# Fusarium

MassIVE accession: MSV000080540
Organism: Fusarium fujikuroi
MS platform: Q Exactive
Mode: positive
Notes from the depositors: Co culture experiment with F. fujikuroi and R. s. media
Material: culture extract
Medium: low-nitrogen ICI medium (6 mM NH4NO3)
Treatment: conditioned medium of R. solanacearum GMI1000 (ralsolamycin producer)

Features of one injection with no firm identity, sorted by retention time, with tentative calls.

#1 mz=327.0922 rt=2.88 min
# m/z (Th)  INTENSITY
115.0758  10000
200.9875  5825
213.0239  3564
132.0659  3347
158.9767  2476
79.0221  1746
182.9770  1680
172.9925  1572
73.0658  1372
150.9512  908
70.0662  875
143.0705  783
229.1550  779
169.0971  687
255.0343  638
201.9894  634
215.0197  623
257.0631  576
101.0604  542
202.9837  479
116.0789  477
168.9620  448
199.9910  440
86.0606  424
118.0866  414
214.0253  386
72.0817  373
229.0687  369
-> Low-mass fragments fit 132.0659 C5H10NO3+, 115.0758 C6H11O2+, 101.0604 C5H9O2+, 73.0658 C4H9O+.

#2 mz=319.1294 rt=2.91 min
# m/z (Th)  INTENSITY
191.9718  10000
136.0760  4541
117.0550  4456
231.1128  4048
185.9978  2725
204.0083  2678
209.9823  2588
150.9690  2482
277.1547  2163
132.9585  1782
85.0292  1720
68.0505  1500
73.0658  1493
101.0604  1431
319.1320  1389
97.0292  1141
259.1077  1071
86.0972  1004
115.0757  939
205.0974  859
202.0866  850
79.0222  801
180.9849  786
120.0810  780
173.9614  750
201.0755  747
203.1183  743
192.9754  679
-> Low-mass fragments fit 136.0760 C8H10NO+, 120.0810 C8H10N+, 117.0550 C5H9O3+, 115.0757 C6H11O2+, 101.0604 C5H9O2+, 97.0292 C5H5O2+, 86.0972 C5H12N+, 85.0292 C4H5O2+, 73.0658 C4H9O+. Commonly read as 136.0760 (tyrosine immonium), though other structures fit.

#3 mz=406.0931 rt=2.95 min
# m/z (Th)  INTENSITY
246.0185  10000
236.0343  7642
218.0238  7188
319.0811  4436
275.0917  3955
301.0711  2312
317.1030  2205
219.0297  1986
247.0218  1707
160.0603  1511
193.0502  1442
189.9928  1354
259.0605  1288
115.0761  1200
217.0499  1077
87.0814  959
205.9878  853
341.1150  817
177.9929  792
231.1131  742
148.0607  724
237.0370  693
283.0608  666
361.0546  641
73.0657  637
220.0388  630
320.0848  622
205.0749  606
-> Low-mass fragments fit 115.0761 C6H11O2+, 87.0814 C5H11O+, 73.0657 C4H9O+. Formula candidates: C17H21NNaO7S+, score 0.34.

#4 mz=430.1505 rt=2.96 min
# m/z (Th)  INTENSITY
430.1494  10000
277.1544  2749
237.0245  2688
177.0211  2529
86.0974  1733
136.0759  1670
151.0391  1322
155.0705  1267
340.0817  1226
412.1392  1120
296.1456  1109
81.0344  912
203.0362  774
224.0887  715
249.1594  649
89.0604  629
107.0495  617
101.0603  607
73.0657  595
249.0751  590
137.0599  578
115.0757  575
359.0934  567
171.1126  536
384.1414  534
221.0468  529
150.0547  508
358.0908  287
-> Low-mass fragments fit 115.0757 C6H11O2+, 107.0495 C7H7O+, 101.0603 C5H9O2+, 89.0604 C4H9O2+, 86.0974 C5H12N+, 81.0344 C5H5O+, 73.0657 C4H9O+. Commonly read as 89.0604 (polyethylene glycol unit), 86.0974 (leucine or isoleucine immonium), though other structures fit.

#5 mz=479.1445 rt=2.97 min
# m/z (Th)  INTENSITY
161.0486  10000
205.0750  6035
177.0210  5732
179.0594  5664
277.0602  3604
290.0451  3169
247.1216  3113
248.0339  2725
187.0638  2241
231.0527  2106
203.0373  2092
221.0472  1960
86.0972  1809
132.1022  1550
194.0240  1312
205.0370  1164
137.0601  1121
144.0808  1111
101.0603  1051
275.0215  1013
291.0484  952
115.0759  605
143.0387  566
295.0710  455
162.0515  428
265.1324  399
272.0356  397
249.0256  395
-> Low-mass fragments fit 144.0808 C10H10N+, 132.1022 C6H14NO2+, 115.0759 C6H11O2+, 101.0603 C5H9O2+, 86.0972 C5H12N+. Commonly read as 86.0972 (leucine or isoleucine immonium), though other structures fit.

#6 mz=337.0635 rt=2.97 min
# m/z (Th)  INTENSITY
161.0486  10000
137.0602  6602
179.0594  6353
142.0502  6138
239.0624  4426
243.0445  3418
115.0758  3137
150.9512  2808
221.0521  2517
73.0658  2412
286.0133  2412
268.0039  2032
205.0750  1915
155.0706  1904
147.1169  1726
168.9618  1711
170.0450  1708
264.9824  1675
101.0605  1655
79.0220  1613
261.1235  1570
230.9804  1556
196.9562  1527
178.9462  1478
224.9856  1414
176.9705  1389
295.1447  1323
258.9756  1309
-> Low-mass fragments fit 142.0502 C6H8NO3+, 115.0758 C6H11O2+, 101.0605 C5H9O2+, 73.0658 C4H9O+.

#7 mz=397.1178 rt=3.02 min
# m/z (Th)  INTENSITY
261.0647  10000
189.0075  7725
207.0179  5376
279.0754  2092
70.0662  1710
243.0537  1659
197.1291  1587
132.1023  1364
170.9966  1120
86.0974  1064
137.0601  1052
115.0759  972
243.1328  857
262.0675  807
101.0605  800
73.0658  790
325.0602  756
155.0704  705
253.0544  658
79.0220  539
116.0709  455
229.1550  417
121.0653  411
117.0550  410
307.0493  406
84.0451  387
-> Low-mass fragments fit 132.1023 C6H14NO2+, 115.0759 C6H11O2+, 101.0605 C5H9O2+, 86.0974 C5H12N+, 73.0658 C4H9O+. Formula candidates: C16H21N4O6S+, score 0.34.

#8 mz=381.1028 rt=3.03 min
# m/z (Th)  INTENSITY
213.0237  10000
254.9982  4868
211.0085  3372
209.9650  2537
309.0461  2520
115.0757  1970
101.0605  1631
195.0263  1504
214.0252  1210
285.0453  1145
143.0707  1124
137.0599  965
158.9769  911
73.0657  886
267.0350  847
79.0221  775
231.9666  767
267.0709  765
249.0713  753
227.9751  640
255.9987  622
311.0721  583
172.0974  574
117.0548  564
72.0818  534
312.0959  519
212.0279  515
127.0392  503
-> Formula candidates: C14H21O12+, score 0.90. If right, neutral C14H20O12, [M+H]+. Assuming C14H21O12+: assigned ions: 309.0461 C10H13O11+, 285.0453 C8H13O11+, 267.0709 C9H15O9+, 267.0350 C8H11O10+, 254.9982 C6H7O11+, 213.0237 C5H9O9+, 211.0085 C5H7O9+, 158.9769 CH3O9+, 143.0707 C7H11O3+, 137.0599 C8H9O2+, 127.0392 C6H7O3+, 117.0548 C5H9O3+, 115.0757 C6H11O2+, 101.0605 C5H9O2+, 73.0657 C4H9O+.

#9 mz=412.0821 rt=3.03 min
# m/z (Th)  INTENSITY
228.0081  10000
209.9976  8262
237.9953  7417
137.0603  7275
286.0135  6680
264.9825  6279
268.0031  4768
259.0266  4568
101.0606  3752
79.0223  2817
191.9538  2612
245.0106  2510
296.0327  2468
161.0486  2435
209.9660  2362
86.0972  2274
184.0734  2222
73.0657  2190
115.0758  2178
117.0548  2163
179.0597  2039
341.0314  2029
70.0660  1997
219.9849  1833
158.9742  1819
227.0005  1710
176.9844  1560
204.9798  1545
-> Low-mass fragments fit 117.0548 C5H9O3+, 115.0758 C6H11O2+, 101.0606 C5H9O2+, 86.0972 C5H12N+, 73.0657 C4H9O+, 70.0660 C4H8N+. Commonly read as 70.0660 (proline immonium), though other structures fit.

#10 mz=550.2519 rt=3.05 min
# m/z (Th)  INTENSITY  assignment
136.0761  10000  C8H10NO+
223.1081  4561  C11H15N2O3+
60.0455  1597  C2H6NO+
239.1027  1437  C11H15N2O4+
197.1288  985  C10H17N2O2+
115.0759  895  C6H11O2+
261.1226  884
205.0978  878  C11H13N2O2+
301.1263  803  C9H21N2O9+
251.1026  500  C12H15N2O4+
312.1527  481  C9H22N5O7+
257.0993  445  C7H17N2O8+
429.2113  424
315.1049  379
225.1240  377
137.0792  372
159.0652  361
294.1428  339
187.0972  331
224.1098  323
188.0712  301
-> Best ion formula, uncertain: C25H36N5O9+. This scan alone may not settle the call.

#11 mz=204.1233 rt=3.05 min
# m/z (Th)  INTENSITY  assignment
161.0710  10000
115.0394  5505  C5H7O3+ loss of C4H11NO
162.1126  5502  C7H16NO3+ loss of C2H2O
116.1074  5195  C6H14NO+ loss of C3H4O3
73.0658  3284  C4H9O+
87.0449  2681  C4H7O2+
85.0292  2647  C4H5O2+
98.0972  2558  C6H12N+
120.0812  2465  C8H10N+ loss of CH8O4
144.1022  2030  C7H14NO2+ loss of C2H4O2
185.0703  1735
101.0240  1490  C4H5O3+
129.0551  1488  C6H9O3+ loss of C3H9NO
158.1177  1370  C8H16NO2+ loss of CH2O2
60.0455  1296  C2H6NO+
84.9605  1250
162.0743  1237
162.0551  1200
97.0292  1158  C5H5O2+
69.0346  1071  C4H5O+
180.9845  975
127.0395  838  C6H7O3+ loss of C3H11NO
85.0656  780  C5H9O+
113.0600  759  C6H9O2+ loss of C3H9NO2
162.9736  739
69.0709  719  C5H9+
101.0604  697  C5H9O2+
177.1027  689
-> The ion is C9H18NO4+.

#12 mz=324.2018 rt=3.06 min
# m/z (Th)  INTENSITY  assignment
173.0812  10000  C8H13O4+
261.1093  5884
73.0658  5571  C4H9O+
189.0759  3955
115.0758  3335  C6H11O2+
143.0708  3228  C7H11O3+
101.0605  2842  C5H9O2+
189.0074  2546
107.0497  2396  C7H7O+
79.0222  2380
101.0241  2114  C4H5O3+
105.0376  1954
55.0553  1342  C4H7+
109.0288  1313  C6H5O2+
207.0178  1273
261.0669  1262
195.0652  1224
72.0817  1213  C4H10N+
251.0643  1188
193.0531  1172
155.0702  1152  C8H11O3+
121.0651  1126  C8H9O+
86.0972  1120  C5H12N+
120.0812  1107  C8H10N+
205.0865  1066
87.0448  1042  C4H7O2+
271.1182  990
69.0345  944  C4H5O+
-> Best ion formula, uncertain: C14H30NO7+. This ion alone may not settle the call.

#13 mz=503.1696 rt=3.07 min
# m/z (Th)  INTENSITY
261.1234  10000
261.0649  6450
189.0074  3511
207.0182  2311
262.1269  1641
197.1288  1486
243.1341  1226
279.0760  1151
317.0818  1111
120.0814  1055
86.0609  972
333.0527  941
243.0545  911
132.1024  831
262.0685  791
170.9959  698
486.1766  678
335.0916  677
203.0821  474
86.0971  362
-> Low-mass fragments fit 132.1024 C6H14NO2+, 120.0814 C8H10N+, 86.0609 C4H8NO+.

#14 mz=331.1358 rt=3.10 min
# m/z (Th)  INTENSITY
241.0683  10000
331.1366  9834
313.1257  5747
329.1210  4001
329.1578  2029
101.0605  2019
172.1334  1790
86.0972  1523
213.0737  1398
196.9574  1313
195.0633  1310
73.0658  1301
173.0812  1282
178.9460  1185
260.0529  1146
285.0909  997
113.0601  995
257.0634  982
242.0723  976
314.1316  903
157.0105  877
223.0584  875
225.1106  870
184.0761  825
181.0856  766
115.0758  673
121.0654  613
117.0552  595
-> Mass differences fit H2O to 313.1257. Low-mass fragments fit 121.0654 C8H9O+, 117.0552 C5H9O3+, 115.0758 C6H11O2+, 113.0601 C6H9O2+, 101.0605 C5H9O2+, 86.0972 C5H12N+, 73.0658 C4H9O+.

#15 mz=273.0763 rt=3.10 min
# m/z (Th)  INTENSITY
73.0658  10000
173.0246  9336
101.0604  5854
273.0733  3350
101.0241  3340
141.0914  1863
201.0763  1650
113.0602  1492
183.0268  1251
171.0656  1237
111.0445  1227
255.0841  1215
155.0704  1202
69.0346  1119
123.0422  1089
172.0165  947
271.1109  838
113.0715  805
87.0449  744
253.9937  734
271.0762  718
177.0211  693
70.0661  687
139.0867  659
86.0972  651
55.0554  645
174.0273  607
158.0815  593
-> Low-mass fragments fit 113.0715 C5H9N2O+, 111.0445 C6H7O2+, 101.0604 C5H9O2+, 101.0241 C4H5O3+, 87.0449 C4H7O2+, 86.0972 C5H12N+.

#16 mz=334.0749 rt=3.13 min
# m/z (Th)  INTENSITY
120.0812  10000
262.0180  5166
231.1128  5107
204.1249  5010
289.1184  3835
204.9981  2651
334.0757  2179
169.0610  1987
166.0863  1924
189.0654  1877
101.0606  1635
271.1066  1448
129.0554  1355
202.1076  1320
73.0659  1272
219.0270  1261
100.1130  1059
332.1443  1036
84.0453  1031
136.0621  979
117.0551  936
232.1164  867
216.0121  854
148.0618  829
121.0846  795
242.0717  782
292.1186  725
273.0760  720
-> Low-mass fragments fit 169.0610 C7H9N2O3+, 136.0621 C5H6N5+, 129.0554 C6H9O3+, 120.0812 C8H10N+, 117.0551 C5H9O3+, 101.0606 C5H9O2+, 100.1130 C6H14N+, 84.0453 C4H6NO+. Commonly read as 120.0812 (phenylalanine immonium), though other structures fit.

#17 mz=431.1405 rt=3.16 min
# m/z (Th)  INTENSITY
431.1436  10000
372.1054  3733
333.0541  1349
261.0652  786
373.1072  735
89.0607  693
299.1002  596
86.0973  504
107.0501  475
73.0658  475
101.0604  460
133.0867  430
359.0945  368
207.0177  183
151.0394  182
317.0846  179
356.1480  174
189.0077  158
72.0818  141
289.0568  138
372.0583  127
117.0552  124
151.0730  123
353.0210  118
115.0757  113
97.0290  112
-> Mass differences fit C5H8O4 to 299.1002. Low-mass fragments fit 133.0867 C6H13O3+, 107.0501 C7H7O+, 101.0604 C5H9O2+, 89.0607 C4H9O2+, 86.0973 C5H12N+. Commonly read as 89.0607 (polyethylene glycol unit), though other structures fit.

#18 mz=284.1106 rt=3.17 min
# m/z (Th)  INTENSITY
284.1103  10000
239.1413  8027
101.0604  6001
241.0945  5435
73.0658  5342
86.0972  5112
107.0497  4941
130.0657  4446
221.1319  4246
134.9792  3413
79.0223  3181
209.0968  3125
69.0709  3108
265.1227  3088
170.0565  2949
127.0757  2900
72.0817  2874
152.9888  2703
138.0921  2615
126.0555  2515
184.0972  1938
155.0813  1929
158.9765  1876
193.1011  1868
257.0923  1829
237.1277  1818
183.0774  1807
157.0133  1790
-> Low-mass fragments fit 138.0921 C8H12NO+, 130.0657 C9H8N+, 127.0757 C7H11O2+, 126.0555 C6H8NO2+, 107.0497 C7H7O+, 101.0604 C5H9O2+, 86.0972 C5H12N+, 73.0658 C4H9O+, 72.0817 C4H10N+. Commonly read as 130.0657 (indole methylene), 86.0972 (leucine or isoleucine immonium), though other structures fit.

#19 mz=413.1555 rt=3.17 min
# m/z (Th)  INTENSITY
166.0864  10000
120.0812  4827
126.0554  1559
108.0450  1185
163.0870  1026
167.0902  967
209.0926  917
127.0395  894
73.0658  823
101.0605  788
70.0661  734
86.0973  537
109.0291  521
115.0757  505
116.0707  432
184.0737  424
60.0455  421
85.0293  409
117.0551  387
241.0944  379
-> Low-mass fragments fit 127.0395 C6H7O3+, 126.0554 C6H8NO2+, 120.0812 C8H10N+, 115.0757 C6H11O2+, 109.0291 C6H5O2+, 108.0450 C6H6NO+, 101.0605 C5H9O2+, 86.0973 C5H12N+, 70.0661 C4H8N+. Commonly read as 120.0812 (phenylalanine immonium), though other structures fit. Formula candidates: C18H25N2O9+, score 0.30; C19H29N2O4S2+, score 0.08.
